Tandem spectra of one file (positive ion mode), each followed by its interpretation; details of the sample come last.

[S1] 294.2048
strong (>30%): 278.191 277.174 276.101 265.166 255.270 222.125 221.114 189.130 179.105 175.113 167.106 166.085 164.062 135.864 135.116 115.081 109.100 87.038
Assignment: Tentative composition C17H28NO3+. A better scan would help confirm this. Some main peaks are unassigned, so the spectrum may be mixed. Retention time: 219 s.

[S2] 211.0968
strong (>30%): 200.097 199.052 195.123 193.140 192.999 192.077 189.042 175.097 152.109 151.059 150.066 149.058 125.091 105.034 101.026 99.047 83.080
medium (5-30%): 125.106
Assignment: Tentative composition C11H15O4+. A better scan would help confirm this. Some main peaks are unassigned, so the spectrum may be mixed. Retention time: 237 s.

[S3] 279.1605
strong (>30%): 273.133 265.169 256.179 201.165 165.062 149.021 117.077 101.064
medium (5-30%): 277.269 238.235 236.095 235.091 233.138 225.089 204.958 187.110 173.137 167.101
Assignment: Tentative composition C16H23O4+. A better scan would help confirm this. Some main peaks are unassigned, so the spectrum may be mixed. Retention time: 219 s.

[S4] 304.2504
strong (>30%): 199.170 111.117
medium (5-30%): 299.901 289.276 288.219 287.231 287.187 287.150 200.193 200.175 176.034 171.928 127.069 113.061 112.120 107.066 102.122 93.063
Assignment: Fragments with one fitting formula: 111.117 C8H15+. Ranked ion formulas (unconfirmed): C16H34NO4+ 0.13. Retention time: 220 s.

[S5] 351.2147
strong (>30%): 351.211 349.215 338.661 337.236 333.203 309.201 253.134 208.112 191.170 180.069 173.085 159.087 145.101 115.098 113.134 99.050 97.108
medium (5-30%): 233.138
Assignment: Mass differences fit H2O to 333.203. Fragments with one fitting formula: 145.101 C11H13+, 113.134 C8H17+. Retention time: 231 s.

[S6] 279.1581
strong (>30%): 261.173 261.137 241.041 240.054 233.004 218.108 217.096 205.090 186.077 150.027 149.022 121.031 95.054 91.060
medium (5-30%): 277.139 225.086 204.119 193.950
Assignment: Tentative composition C16H23O4+. A better scan would help confirm this. Some main peaks are unassigned, so the spectrum may be mixed. Retention time: 234 s.

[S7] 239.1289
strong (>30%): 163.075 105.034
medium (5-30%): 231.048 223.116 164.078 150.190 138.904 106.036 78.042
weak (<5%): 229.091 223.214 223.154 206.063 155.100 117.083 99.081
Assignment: Likely formula C13H18O4 ([M+H]+, ion C13H19O4+). Class: Benzene and substituted derivatives. A better scan would help confirm this. Confidence 0.93. Retention time: 250 s.
Assigned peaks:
  105.034 C7H5O+
  163.075 C10H11O2+ loss of C3H8O2
Structure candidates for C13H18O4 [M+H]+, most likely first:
  1-(2-hydroxypropoxy)propan-2-yl benzoate, CC(O)COCC(C)OC(=O)c1ccccc1 (0.17)
  1-(1-hydroxypropan-2-yloxy)propan-2-yl benzoate, CC(CO)OCC(C)OC(=O)c1ccccc1 (0.08)
  2-(2-hydroxypropoxy)propyl benzoate, CC(O)COC(C)COC(=O)c1ccccc1 (0.08)
  3-(3-hydroxypropoxy)propyl benzoate, O=C(OCCCOCCCO)c1ccccc1 (0.05)
  2-(1-hydroxypropan-2-yloxy)propyl benzoate, CC(CO)OC(C)COC(=O)c1ccccc1 (0.04)
  not listed (0.58)

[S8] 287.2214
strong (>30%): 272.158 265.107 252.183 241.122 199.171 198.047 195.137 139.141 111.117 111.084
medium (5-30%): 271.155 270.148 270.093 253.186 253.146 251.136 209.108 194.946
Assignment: Tentative composition C16H31O4+. Some main peaks are unassigned, so the spectrum may be mixed. Retention time: 221 s.

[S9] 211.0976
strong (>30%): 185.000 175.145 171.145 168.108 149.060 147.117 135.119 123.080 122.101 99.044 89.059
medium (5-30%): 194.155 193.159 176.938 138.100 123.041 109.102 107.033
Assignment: Tentative composition C11H15O4+. A better scan would help confirm this. Retention time: 222 s.

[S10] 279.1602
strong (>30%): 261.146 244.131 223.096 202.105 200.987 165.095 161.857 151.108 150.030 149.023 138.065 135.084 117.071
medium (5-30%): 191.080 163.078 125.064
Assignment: Tentative composition C16H23O4+. A better scan would help confirm this. Some main peaks are unassigned, so the spectrum may be mixed. Retention time: 220 s.

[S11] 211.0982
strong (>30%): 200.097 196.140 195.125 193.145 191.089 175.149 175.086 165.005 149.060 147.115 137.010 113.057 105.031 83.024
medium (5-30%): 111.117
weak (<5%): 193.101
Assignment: Tentative composition C11H15O4+. A better scan would help confirm this. Some main peaks are unassigned, so the spectrum may be mixed. Retention time: 236 s.

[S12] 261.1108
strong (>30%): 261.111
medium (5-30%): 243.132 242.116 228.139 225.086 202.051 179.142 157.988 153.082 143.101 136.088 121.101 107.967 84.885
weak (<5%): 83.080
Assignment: Tentative composition C13H18NaO4+. A better scan would help confirm this. Retention time: 245 s.

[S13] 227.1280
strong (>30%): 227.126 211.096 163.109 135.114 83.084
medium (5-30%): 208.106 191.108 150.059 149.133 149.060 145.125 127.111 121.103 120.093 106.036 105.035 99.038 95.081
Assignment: Tentative composition C12H19O4+. Some main peaks are unassigned, so the spectrum may be mixed. Retention time: 229 s.

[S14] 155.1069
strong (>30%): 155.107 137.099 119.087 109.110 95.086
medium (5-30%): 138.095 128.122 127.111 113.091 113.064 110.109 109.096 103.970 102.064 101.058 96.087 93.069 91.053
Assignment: Likely formula C9H14O2 ([M+H]+, ion C9H15O2+). Retention time: 221 s.

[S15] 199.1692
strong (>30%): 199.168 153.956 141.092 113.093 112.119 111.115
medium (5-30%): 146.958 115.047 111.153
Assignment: Tentative composition C12H23O2+. Some main peaks are unassigned, so the spectrum may be mixed. Retention time: 230 s.

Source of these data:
Species: Homo sapiens
Mass spectrometer: maXis
Study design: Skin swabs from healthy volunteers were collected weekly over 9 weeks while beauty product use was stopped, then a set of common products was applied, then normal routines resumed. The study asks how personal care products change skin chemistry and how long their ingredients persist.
Sample: material: skin swab, Foot; method: C18 positive ESI, maXis Q-TOF; time: week 3.5; clinical group: healthy; treatment: no beauty products
Study: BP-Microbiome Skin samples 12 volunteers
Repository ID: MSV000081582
